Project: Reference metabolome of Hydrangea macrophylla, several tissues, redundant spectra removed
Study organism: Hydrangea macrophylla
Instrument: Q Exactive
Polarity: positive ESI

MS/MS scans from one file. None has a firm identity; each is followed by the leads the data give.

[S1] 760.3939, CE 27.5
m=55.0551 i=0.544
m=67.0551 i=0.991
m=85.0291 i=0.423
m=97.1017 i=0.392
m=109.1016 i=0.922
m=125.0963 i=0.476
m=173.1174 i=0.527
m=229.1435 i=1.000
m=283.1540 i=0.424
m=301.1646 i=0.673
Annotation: Low-mass fragments fit 173.1174 C9H17O3+, 125.0963 C8H13O+, 109.1016 C8H13+, 97.1017 C7H13+, 85.0291 C4H5O2+.

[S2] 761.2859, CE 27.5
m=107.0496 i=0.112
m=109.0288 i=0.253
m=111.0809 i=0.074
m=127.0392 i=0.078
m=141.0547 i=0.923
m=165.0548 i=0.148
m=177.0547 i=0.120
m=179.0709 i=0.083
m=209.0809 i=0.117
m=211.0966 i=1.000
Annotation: Best ion formula, uncertain: C34H49O19+. Estimated probability 0.84.
Peaks: 211.0966: C11H15O4+ | 209.0809: C11H13O4+ | 179.0709: C10H11O3+ | 177.0547: C10H9O3+ | 165.0548: C9H9O3+ | 141.0547: C7H9O3+ | 127.0392: C6H7O3+ | 111.0809: C7H11O+ | 109.0288: C6H5O2+ | 107.0496: C7H7O+
Structure candidates for C34H48O19 [M+H]+, most likely first: C=CC1C(OC2OC(CO)C(O)C(O)C2O)OC=C(C(=O)OC)C1CC1OCC2OC(OC3OC=C(C(=O)OC)C4CC(O)C(C)C34)C(O)C(O)C2O1 0.14 | other 0.86

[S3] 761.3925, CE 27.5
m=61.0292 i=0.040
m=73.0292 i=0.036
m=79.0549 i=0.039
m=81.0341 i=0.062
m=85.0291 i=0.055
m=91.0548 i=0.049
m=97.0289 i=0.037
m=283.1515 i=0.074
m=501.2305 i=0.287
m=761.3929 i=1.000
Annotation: Likely formula C35H62O16 ([M+Na]+, ion C35H62NaO16+). Estimated probability 0.75.
Peaks: 761.3929: precursor | 501.2305: C22H38NaO11+ | 283.1515: C13H24NaO5+ | 97.0289: C5H5O2+ | 91.0548: C7H7+ | 85.0291: C4H5O2+ | 81.0341: C5H5O+ | 79.0549: C6H7+ | 73.0292: C3H5O2+ | 61.0292: C2H5O2+

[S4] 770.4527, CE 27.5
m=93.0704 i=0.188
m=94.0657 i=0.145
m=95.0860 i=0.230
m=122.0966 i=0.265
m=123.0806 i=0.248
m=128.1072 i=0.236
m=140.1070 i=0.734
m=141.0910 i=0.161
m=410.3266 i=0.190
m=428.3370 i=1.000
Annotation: Low-mass fragments fit 141.0910 C8H13O2+, 140.1070 C8H14NO+, 128.1072 C7H14NO+, 123.0806 C8H11O+, 122.0966 C8H12N+, 95.0860 C7H11+, 94.0657 C6H8N+, 93.0704 C7H9+.

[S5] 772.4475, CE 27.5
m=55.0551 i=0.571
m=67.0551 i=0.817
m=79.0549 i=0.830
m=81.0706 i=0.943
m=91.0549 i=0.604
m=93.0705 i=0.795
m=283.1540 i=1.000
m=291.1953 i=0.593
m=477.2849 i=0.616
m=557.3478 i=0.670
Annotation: Likely formula C39H62O14 ([M+NH4]+, ion C39H66NO14+). Estimated probability 0.82.
Peaks: 477.2849: C27H41O7+ | 291.1953: C18H27O3+ | 283.1540: C15H23O5+ | 93.0705: C7H9+ | 91.0549: C7H7+ | 81.0706: C6H9+ | 79.0549: C6H7+ | 67.0551: C5H7+ | 55.0551: C4H7+

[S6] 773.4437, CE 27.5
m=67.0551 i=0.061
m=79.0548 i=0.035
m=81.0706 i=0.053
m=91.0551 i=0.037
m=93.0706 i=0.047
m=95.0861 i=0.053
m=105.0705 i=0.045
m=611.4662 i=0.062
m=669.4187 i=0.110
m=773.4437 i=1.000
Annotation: Best ion formula, uncertain: C41H66NaO12+. Estimated probability 0.83.
Peaks: 773.4437: precursor | 669.4187: C34H62NaO11+ loss of C7H4O | 611.4662: C37H64NaO5+ loss of C4H2O7 | 105.0705: C8H9+ | 95.0861: C7H11+ | 93.0706: C7H9+ | 91.0551: C7H7+ | 81.0706: C6H9+ | 79.0548: C6H7+ | 67.0551: C5H7+

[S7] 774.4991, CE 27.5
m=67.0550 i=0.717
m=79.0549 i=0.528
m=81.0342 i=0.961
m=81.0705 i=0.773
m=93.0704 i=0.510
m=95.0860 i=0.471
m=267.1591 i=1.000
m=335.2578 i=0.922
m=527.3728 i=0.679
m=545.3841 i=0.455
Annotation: Low-mass fragments fit 95.0860 C7H11+, 93.0704 C7H9+, 81.0705 C6H9+, 81.0342 C5H5O+, 79.0549 C6H7+.

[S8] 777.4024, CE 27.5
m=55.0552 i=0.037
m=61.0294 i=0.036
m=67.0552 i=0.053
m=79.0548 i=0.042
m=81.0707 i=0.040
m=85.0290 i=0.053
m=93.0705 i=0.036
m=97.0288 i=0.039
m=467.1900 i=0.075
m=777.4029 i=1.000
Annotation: Low-mass fragments fit 97.0288 C5H5O2+, 93.0705 C7H9+, 85.0290 C4H5O2+, 79.0548 C6H7+.

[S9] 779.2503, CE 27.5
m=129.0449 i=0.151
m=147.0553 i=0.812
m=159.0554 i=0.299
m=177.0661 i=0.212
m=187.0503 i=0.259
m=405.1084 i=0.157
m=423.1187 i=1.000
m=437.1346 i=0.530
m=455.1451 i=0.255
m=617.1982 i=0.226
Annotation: Mass differences fit C6H10O5 to 617.1982, C12H20O10 to 455.1451. Low-mass fragments fit 159.0554 C9H7N2O+, 147.0553 C8H7N2O+, 129.0449 C8H5N2+.

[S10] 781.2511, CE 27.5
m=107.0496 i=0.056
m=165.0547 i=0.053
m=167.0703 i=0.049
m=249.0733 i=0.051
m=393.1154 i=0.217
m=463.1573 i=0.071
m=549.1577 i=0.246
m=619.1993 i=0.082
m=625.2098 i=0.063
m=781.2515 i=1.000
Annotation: Mass differences fit C6H10O5 to 619.1993. Low-mass fragments fit 107.0496 C7H7O+.

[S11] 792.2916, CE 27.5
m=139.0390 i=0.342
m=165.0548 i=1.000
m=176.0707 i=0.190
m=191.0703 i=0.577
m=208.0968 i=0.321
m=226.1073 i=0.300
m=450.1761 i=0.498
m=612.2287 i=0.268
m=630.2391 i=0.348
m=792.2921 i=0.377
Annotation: Likely formula C34H49NO20 ([M+H]+, ion C34H50NO20+). Estimated probability 0.78.
Peaks: 792.2921: precursor | 630.2391: C28H40NO15+ loss of C6H10O5 | 612.2287: C28H38NO14+ loss of C6H12O6 | 450.1761: C22H28NO9+ | 226.1073: C11H16NO4+ | 208.0968: C11H14NO3+ | 191.0703: C11H11O3+ | 176.0707: C10H10NO2+ | 165.0548: C9H9O3+ | 139.0390: C7H7O3+

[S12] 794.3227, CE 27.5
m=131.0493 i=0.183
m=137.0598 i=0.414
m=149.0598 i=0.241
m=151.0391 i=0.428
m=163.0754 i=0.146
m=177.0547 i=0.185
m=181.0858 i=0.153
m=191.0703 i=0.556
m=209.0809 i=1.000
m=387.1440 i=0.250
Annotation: [M+NH4]+ of C38H48O17; a weak lead is COc1cc(C(O)C(CO)Oc2c(OC)cc(C3OC(c4cc(OC)c(O)c(OC)c4)C4COCC34)cc2OC)ccc1OC1OC(CO)C(O)C(O)C1O or something close to it. Class: Lignan glycosides. Estimated probability 0.52.
Peaks: 387.1440: C21H23O7+ | 209.0809: C11H13O4+ | 191.0703: C11H11O3+ | 181.0858: C10H13O3+ | 177.0547: C10H9O3+ | 163.0754: C10H11O2+ | 151.0391: C8H7O3+ | 149.0598: C9H9O2+ | 137.0598: C8H9O2+ | 131.0493: C9H7O+

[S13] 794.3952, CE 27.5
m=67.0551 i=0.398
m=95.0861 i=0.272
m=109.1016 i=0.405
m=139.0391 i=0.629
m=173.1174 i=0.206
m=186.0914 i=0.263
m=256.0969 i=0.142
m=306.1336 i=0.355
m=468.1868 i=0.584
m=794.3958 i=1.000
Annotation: Low-mass fragments fit 173.1174 C9H17O3+, 139.0391 C7H7O3+, 109.1016 C8H13+, 95.0861 C7H11+.

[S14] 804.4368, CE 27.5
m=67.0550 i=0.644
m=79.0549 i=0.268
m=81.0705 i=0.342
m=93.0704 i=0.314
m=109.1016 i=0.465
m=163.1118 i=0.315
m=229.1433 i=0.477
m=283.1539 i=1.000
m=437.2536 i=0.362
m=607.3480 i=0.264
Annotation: Best ion formula, uncertain: C39H66NO16+. Estimated probability 0.59.
Peaks: 607.3480: C33H51O10+ loss of C6H15NO6 | 437.2536: C24H37O7+ | 283.1539: C15H23O5+ | 229.1433: C12H21O4+ | 163.1118: C11H15O+ | 109.1016: C8H13+ | 93.0704: C7H9+ | 81.0705: C6H9+ | 79.0549: C6H7+ | 67.0550: C5H7+

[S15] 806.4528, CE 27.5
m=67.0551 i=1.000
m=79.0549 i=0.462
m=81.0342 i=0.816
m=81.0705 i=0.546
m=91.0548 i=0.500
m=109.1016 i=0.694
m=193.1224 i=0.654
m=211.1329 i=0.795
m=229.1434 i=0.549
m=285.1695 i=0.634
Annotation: Best ion formula, uncertain: C39H68NO16+. Estimated probability 0.77.
Peaks: 285.1695: C15H25O5+ | 229.1434: C12H21O4+ | 211.1329: C12H19O3+ | 193.1224: C12H17O2+ | 109.1016: C8H13+ | 91.0548: C7H7+ | 81.0705: C6H9+ | 81.0342: C5H5O+ | 79.0549: C6H7+ | 67.0551: C5H7+

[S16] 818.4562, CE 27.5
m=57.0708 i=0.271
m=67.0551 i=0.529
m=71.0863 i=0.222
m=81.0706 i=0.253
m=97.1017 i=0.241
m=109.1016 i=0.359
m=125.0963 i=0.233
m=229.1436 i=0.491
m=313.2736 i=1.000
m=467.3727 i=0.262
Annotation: Low-mass fragments fit 125.0963 C8H13O+, 109.1016 C8H13+, 97.1017 C7H13+.

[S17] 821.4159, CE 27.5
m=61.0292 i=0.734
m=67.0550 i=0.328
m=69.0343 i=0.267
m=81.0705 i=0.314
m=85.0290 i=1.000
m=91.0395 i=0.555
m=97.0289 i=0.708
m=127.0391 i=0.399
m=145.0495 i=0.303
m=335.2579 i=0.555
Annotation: Best ion formula, uncertain: C39H65O18+. Estimated probability 0.56.
Peaks: 145.0495: C6H9O4+ | 127.0391: C6H7O3+ | 97.0289: C5H5O2+ | 91.0395: C3H7O3+ | 85.0290: C4H5O2+ | 81.0705: C6H9+ | 69.0343: C4H5O+ | 67.0550: C5H7+ | 61.0292: C2H5O2+

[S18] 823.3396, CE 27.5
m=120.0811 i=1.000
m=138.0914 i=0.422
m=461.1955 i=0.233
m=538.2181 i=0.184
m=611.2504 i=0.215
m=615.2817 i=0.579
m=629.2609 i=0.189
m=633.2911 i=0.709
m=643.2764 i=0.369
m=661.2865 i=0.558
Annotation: Mass differences fit C6H12O6 to 643.2764. Low-mass fragments fit 138.0914 C8H12NO+, 120.0811 C8H10N+. Commonly read as 120.0811 (phenylalanine immonium), though other structures fit.

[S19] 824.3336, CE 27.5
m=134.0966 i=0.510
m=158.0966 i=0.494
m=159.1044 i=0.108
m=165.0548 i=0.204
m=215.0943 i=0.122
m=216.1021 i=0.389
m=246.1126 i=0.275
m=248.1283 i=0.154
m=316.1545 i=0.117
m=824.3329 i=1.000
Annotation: Low-mass fragments fit 158.0966 C11H12N+, 134.0966 C9H12N+.

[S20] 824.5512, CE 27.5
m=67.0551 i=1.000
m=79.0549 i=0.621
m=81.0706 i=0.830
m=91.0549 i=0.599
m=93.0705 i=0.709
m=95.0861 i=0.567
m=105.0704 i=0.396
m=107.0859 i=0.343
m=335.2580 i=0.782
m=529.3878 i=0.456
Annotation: Low-mass fragments fit 107.0859 C8H11+, 105.0704 C8H9+, 95.0861 C7H11+, 93.0705 C7H9+, 91.0549 C7H7+. Commonly read as 91.0549 (benzyl or tropylium), though other structures fit.

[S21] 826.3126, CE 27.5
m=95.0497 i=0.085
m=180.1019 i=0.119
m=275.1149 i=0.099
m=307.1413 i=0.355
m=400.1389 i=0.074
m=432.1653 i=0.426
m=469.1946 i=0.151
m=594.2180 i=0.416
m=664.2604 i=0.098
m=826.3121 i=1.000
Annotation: Mass differences fit C6H10O5 to 664.2604. Low-mass fragments fit 95.0497 C6H7O+.

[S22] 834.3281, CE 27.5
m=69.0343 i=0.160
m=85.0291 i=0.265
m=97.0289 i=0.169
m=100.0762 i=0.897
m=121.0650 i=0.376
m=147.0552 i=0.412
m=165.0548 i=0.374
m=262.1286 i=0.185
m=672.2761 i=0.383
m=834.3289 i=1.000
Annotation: Mass differences fit C6H10O5 to 672.2761. Low-mass fragments fit 147.0552 C8H7N2O+, 121.0650 C8H9O+, 100.0762 C5H10NO+, 97.0289 C5H5O2+, 85.0291 C4H5O2+.

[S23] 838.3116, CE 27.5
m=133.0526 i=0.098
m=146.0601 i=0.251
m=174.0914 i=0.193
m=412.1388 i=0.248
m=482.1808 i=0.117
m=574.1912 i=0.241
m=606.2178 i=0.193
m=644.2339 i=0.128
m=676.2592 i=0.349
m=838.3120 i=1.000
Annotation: Mass differences fit C6H10O5 to 676.2592. Low-mass fragments fit 174.0914 C11H12NO+, 146.0601 C9H8NO+.

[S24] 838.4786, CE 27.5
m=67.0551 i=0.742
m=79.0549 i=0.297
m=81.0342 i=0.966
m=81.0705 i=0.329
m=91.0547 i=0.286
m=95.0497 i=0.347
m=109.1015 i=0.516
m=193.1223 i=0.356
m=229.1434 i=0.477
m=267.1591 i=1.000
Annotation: Low-mass fragments fit 109.1015 C8H13+, 95.0497 C6H7O+, 91.0547 C7H7+, 81.0705 C6H9+, 81.0342 C5H5O+, 79.0549 C6H7+. Commonly read as 91.0547 (benzyl or tropylium), though other structures fit.

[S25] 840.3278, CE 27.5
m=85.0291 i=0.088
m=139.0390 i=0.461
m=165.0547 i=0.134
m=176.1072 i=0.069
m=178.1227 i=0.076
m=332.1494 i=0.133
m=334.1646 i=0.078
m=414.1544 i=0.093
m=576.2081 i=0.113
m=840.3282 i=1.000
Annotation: Low-mass fragments fit 139.0390 C7H7O3+, 85.0291 C4H5O2+.

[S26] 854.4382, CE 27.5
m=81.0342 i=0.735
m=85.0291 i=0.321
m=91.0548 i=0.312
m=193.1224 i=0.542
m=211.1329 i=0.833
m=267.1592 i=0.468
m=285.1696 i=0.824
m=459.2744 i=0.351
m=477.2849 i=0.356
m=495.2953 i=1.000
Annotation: Best ion formula, uncertain: C39H68NO19+. Estimated probability 0.63.
Peaks: 495.2953: C27H43O8+ | 477.2849: C27H41O7+ | 459.2744: C27H39O6+ | 285.1696: C15H25O5+ | 267.1592: C15H23O4+ | 211.1329: C12H19O3+ | 193.1224: C12H17O2+ | 91.0548: C7H7+ | 85.0291: C4H5O2+ | 81.0342: C5H5O+

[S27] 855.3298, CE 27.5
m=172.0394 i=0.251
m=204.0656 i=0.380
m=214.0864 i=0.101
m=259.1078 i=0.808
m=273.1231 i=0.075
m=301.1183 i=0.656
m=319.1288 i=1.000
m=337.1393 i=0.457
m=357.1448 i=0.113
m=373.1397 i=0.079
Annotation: Best ion formula, uncertain: C41H51N4O16+. Estimated probability 0.77.
Peaks: 373.1397: C19H21N2O6+ | 357.1448: C19H21N2O5+ | 337.1393: C16H21N2O6+ | 319.1288: C16H19N2O5+ | 301.1183: C16H17N2O4+ | 273.1231: C15H17N2O3+ | 259.1078: C14H15N2O3+ | 214.0864: C13H12NO2+ | 204.0656: C11H10NO3+ | 172.0394: C10H6NO2+

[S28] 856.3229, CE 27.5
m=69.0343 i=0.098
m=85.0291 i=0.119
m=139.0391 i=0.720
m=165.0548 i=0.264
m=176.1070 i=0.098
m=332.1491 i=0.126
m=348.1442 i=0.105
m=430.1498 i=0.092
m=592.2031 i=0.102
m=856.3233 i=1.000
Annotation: Best ion formula, uncertain: C39H54NO20+. Estimated probability 0.85.
Peaks: 856.3233: precursor | 592.2031: C28H34NO13+ | 430.1498: C22H24NO8+ | 348.1442: C18H22NO6+ | 332.1491: C18H22NO5+ | 176.1070: C11H14NO+ | 165.0548: C9H9O3+ | 139.0391: C7H7O3+ | 85.0291: C4H5O2+ | 69.0343: C4H5O+

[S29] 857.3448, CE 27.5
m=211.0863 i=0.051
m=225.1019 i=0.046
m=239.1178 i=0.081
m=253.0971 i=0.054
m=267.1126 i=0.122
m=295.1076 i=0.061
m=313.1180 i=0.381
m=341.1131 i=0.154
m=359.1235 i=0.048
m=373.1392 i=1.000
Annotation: Best ion formula, uncertain: C41H53N4O16+.

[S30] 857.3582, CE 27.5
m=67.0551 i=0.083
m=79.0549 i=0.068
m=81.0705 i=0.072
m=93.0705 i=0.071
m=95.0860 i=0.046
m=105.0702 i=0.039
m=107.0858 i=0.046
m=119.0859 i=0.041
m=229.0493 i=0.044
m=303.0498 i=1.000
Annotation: Low-mass fragments fit 93.0705 C7H9+, 81.0705 C6H9+.

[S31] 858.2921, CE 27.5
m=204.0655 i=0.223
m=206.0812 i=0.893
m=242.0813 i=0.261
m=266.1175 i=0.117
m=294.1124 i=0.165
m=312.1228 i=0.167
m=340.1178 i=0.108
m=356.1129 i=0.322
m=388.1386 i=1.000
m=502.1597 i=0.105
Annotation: Unassigned.

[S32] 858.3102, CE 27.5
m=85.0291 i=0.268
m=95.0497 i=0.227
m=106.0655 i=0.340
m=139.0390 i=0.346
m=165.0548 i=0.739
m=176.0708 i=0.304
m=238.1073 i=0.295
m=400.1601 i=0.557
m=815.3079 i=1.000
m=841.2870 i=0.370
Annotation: Mass differences fit NH3 to 841.2870, HNCO to 815.3079. Low-mass fragments fit 139.0390 C7H7O3+, 106.0655 C7H8N+, 95.0497 C6H7O+, 85.0291 C4H5O2+.

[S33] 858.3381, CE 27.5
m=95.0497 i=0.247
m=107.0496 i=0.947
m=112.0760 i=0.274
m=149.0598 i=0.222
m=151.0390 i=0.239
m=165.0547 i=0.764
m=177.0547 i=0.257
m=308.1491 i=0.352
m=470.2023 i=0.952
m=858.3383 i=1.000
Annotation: Best ion formula, uncertain: C39H56NO20+. Estimated probability 0.78.
Peaks: 858.3383: precursor | 470.2023: C22H32NO10+ | 308.1491: C16H22NO5+ | 177.0547: C10H9O3+ | 165.0547: C9H9O3+ | 151.0390: C8H7O3+ | 149.0598: C9H9O2+ | 112.0760: C6H10NO+ | 107.0496: C7H7O+ | 95.0497: C6H7O+

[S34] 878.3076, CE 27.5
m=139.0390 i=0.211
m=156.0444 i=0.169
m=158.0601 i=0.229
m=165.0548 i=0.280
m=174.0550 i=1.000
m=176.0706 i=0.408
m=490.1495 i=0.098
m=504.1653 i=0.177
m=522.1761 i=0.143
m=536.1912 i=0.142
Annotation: Low-mass fragments fit 158.0601 C10H8NO+, 139.0390 C7H7O3+.
